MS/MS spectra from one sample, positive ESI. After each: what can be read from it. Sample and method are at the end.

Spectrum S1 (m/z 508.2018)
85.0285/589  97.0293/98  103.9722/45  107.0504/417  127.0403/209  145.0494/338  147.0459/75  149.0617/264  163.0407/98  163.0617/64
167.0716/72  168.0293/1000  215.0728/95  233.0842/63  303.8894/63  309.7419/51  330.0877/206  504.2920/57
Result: Tentative composition C21H34NO13+. This ion alone may not settle the call. Confidence 0.65. Retention time: 60 s.
Peak assignments: 85.0285 = C4H5O2+; 97.0293 = C5H5O2+; 145.0494 = C6H9O4+; 168.0293 = C7H6NO4+

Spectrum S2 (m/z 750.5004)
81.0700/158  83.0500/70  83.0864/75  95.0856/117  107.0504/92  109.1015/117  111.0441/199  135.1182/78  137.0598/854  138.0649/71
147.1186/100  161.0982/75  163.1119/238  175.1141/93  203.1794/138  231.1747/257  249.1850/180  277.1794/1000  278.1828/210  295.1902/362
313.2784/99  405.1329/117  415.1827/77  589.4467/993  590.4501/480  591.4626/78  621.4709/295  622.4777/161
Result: By mass alone: 109.1015 C8H13+, 95.0856 C7H11+, 83.0864 C6H11+, 83.0500 C5H7O+, 81.0700 C6H9+. Retention time: 362 s.

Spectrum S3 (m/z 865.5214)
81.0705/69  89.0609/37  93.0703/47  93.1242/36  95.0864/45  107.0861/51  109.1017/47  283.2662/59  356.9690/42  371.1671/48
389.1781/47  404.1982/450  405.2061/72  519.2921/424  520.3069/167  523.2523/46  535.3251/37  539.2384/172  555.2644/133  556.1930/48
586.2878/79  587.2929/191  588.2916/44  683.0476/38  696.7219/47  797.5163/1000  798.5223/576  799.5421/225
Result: By mass alone: 107.0861 C8H11+, 81.0705 C6H9+. Retention time: 377 s.

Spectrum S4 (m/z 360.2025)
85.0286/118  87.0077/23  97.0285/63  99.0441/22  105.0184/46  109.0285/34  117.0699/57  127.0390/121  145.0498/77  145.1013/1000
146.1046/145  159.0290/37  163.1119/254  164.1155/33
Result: Ranked ion formulas (unconfirmed): C17H30NO7+ (score 0.43, explains 87%). By mass alone: 145.1013 C11H13+, 117.0699 C9H9+, 85.0286 C4H5O2+. Retention time: 130 s.

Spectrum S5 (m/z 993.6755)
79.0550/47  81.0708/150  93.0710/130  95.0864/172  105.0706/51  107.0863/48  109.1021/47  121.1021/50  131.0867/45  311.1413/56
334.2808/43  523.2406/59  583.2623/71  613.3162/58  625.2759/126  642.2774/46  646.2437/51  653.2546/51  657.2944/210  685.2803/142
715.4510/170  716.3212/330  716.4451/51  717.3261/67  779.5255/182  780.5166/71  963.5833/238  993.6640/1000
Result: By mass alone: 121.1021 C9H13+, 109.1021 C8H13+, 107.0863 C8H11+, 105.0706 C8H9+, 95.0864 C7H11+, 81.0708 C6H9+, 79.0550 C6H7+. Retention time: 401 s.

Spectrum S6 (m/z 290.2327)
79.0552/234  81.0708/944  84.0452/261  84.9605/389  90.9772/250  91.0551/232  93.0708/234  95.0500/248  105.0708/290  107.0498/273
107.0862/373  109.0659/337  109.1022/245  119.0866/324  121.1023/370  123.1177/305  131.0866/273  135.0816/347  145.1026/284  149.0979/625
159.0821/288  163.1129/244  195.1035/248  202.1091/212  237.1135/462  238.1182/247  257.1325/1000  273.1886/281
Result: Tentative composition C15H32NO4+. Retention time: 204 s.

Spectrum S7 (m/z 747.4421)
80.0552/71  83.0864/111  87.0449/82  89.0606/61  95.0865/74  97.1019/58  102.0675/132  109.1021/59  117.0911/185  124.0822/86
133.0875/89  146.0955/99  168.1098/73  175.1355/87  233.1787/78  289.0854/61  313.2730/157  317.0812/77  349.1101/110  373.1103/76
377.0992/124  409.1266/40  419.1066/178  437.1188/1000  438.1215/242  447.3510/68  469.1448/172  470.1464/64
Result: By mass alone: 109.1021 C8H13+, 97.1019 C7H13+, 95.0865 C7H11+, 89.0606 C4H9O2+, 87.0449 C4H7O2+, 83.0864 C6H11+. Retention time: 365 s.

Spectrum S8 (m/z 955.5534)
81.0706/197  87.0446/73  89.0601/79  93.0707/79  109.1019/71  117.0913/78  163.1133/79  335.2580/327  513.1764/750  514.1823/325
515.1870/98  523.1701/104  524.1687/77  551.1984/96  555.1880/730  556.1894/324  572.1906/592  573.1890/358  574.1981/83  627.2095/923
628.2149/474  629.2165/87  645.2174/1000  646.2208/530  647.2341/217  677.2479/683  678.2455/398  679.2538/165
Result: By mass alone: 117.0913 C6H13O2+, 109.1019 C8H13+, 93.0707 C7H9+, 89.0601 C4H9O2+, 87.0446 C4H7O2+, 81.0706 C6H9+. Retention time: 412 s.

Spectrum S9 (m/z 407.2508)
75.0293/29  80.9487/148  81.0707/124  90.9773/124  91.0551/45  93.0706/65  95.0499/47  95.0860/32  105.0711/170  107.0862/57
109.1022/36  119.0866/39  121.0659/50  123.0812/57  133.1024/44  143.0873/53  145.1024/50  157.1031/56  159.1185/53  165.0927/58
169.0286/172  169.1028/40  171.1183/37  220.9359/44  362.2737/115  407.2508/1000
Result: By mass alone: 123.0812 C8H11O+, 107.0862 C8H11+, 95.0860 C7H11+, 95.0499 C6H7O+, 93.0706 C7H9+, 91.0551 C7H7+, 81.0707 C6H9+. Possible markers: 91.0551 (benzyl or tropylium). Retention time: 272 s.

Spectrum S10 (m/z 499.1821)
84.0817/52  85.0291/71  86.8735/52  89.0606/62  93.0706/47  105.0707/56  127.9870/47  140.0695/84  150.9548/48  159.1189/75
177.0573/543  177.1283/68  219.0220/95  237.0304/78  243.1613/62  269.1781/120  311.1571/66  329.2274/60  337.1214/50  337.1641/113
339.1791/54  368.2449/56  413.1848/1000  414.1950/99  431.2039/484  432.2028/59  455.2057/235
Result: By mass alone: 105.0707 C8H9+, 89.0606 C4H9O2+, 85.0291 C4H5O2+, 84.0817 C5H10N+. Retention time: 184 s.

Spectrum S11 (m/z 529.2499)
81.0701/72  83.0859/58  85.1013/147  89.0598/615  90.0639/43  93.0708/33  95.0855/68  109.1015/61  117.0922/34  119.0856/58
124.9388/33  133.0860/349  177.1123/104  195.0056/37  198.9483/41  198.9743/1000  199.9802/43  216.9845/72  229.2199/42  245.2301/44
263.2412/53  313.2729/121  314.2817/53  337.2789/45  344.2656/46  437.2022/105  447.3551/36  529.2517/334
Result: By mass alone: 119.0856 C9H11+, 109.1015 C8H13+, 95.0855 C7H11+, 89.0598 C4H9O2+, 85.1013 C6H13+, 83.0859 C6H11+, 81.0701 C6H9+. Possible markers: 89.0598 (polyethylene glycol unit). Retention time: 310 s.

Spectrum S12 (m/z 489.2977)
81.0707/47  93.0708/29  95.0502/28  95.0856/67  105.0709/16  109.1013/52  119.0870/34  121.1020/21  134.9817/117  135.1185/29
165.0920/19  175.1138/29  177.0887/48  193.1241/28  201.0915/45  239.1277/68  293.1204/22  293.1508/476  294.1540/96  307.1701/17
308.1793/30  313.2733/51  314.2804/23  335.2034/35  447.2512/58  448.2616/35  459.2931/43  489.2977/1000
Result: Likely formula C25H45O7P ([M+H]+, ion C25H46O7P+). Confidence 0.75. Retention time: 325 s.
Structure candidates for C25H45O7P [M+H]+, most likely first: CCCCCC=CCC=CCC=CCCCCCCC(=O)OCC(O)COP(=O)(O)OCC (0.38); not listed (0.62)
Peak assignments: 81.0707 = C6H9+; 93.0708 = C7H9+; 95.0502 = C6H7O+; 95.0856 = C7H11+; 109.1013 = C8H13+; 121.1020 = C9H13+; 201.0915 = C13H13O2+; 239.1277 = C13H19O4+; 293.1508 = C13H26O5P+; 313.2733 = C19H37O3+; 447.2512 = C22H40O7P+; 489.2977 = C25H46O7P+ (precursor)

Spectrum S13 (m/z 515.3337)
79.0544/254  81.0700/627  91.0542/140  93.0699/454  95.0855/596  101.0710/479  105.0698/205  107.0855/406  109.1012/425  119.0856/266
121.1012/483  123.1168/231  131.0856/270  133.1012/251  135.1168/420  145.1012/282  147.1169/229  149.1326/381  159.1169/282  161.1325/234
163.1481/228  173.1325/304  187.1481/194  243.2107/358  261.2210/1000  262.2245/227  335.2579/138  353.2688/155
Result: Ranked ion formulas (unconfirmed): C26H47N2O8+ (score 0.24, explains 100%). By mass alone: 173.1325 C13H17+, 163.1481 C12H19+, 161.1325 C12H17+, 159.1169 C12H15+, 149.1326 C11H17+, 147.1169 C11H15+, 145.1012 C11H13+, 135.1168 C10H15+, 133.1012 C10H13+, 131.0856 C10H11+, 123.1168 C9H15+, 121.1012 C9H13+, 119.0856 C9H11+, 109.1012 C8H13+, 107.0855 C8H11+, 105.0698 C8H9+, 101.0710 C4H9N2O+, 95.0855 C7H11+, 93.0699 C7H9+, 91.0542 C7H7+, 81.0700 C6H9+, 79.0544 C6H7+. Retention time: 290 s.

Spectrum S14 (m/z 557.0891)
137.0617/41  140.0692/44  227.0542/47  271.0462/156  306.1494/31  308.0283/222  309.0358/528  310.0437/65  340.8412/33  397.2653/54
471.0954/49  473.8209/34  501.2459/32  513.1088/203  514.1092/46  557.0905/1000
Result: Likely Luteolin 7-O-(6''-malonylglucoside), O=C(O)CC(=O)OCC1OC(Oc2cc(O)c3c(=O)cc(-c4ccc(O)c(O)c4)oc3c2)C(O)C(O)C1O or a close isomer (C24H22O14, [M+Na]+). This scan alone may not settle the call. Confidence 0.77. Retention time: 173 s.
Structure candidates for C24H22O14 [M+Na]+, most likely first: Luteolin 7-O-(6''-malonylglucoside), O=C(O)CC(=O)OCC1OC(Oc2cc(O)c3c(=O)cc(-c4ccc(O)c(O)c4)oc3c2)C(O)C(O)C1O (0.17); not listed (0.83)
Peak assignments: 227.0542 = C10H11O6+; 271.0462 = C11H11O8+; 308.0283 = C15H9NaO6+•; 309.0358 = C15H10NaO6+; 310.0437 = C15H11NaO6+•; 471.0954 = C23H19O11+; 557.0905 = C24H22NaO14+ (precursor)

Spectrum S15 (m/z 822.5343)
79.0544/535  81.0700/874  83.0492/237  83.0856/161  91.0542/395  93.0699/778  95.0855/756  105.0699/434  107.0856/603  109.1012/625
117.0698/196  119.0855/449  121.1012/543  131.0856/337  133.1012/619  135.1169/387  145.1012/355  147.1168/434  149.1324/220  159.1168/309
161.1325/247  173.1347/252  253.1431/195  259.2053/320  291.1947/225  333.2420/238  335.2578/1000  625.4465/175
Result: Likely formula C45H72O12 ([M+NH4]+, ion C45H76NO12+). Confidence 0.72. Retention time: 343 s.
Peak assignments: 79.0544 = C6H7+; 81.0700 = C6H9+; 83.0492 = C5H7O+; 83.0856 = C6H11+; 91.0542 = C7H7+; 93.0699 = C7H9+; 95.0855 = C7H11+; 105.0699 = C8H9+; 107.0856 = C8H11+; 109.1012 = C8H13+; 117.0698 = C9H9+; 119.0855 = C9H11+; 121.1012 = C9H13+; 131.0856 = C10H11+; 133.1012 = C10H13+; 135.1169 = C10H15+; 145.1012 = C11H13+; 147.1168 = C11H15+; 149.1324 = C11H17+; 159.1168 = C12H15+; 161.1325 = C12H17+; 253.1431 = C14H21O4+; 259.2053 = C18H27O+; 291.1947 = C18H27O3+; 333.2420 = C21H33O3+; 335.2578 = C21H35O3+; 625.4465 = C39H61O6+

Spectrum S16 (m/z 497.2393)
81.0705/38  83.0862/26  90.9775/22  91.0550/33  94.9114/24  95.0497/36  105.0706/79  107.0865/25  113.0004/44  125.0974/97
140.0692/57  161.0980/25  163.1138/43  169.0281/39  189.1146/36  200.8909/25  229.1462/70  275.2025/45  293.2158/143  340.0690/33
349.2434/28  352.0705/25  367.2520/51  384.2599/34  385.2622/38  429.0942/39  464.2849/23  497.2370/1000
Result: By mass alone: 107.0865 C8H11+, 105.0706 C8H9+, 95.0497 C6H7O+, 91.0550 C7H7+, 83.0862 C6H11+, 81.0705 C6H9+. Possible markers: 91.0550 (benzyl or tropylium). Retention time: 206 s.

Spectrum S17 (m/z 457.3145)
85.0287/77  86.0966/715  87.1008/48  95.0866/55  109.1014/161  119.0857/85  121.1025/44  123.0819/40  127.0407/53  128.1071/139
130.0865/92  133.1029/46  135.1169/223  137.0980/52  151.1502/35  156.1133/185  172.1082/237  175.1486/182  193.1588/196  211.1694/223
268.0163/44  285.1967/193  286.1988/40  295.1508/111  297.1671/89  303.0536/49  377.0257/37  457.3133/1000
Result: By mass alone: 135.1169 C10H15+, 130.0865 C6H12NO2+, 119.0857 C9H11+, 109.1014 C8H13+, 86.0966 C5H12N+, 85.0287 C4H5O2+. Possible markers: 86.0966 (leucine or isoleucine immonium). Retention time: 153 s.

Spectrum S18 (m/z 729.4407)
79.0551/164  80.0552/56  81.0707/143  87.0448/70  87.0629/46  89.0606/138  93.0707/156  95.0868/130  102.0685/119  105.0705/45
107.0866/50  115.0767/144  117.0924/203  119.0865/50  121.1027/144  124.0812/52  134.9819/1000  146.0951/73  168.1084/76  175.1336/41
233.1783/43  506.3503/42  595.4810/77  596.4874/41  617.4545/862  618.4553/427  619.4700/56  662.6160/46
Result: By mass alone: 119.0865 C9H11+, 107.0866 C8H11+, 93.0707 C7H9+, 89.0606 C4H9O2+, 87.0448 C4H7O2+, 81.0707 C6H9+, 79.0551 C6H7+. Retention time: 414 s.

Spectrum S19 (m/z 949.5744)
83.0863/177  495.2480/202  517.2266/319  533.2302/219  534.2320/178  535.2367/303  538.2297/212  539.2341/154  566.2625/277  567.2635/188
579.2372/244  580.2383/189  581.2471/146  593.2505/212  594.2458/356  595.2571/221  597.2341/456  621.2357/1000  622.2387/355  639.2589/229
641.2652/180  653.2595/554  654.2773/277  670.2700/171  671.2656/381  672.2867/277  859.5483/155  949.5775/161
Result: By mass alone: 83.0863 C6H11+. Retention time: 370 s.

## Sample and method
Organism: Zea mays with Bacillus subtilis
Instrument: Q-Exactive
Preparation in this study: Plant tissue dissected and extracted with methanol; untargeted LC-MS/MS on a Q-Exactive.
Treatment: Bacillus subtilis inoculation
Extract: methanol
Material: corn plant tissue
Study: Corn-Bacillus Interaction V
Repository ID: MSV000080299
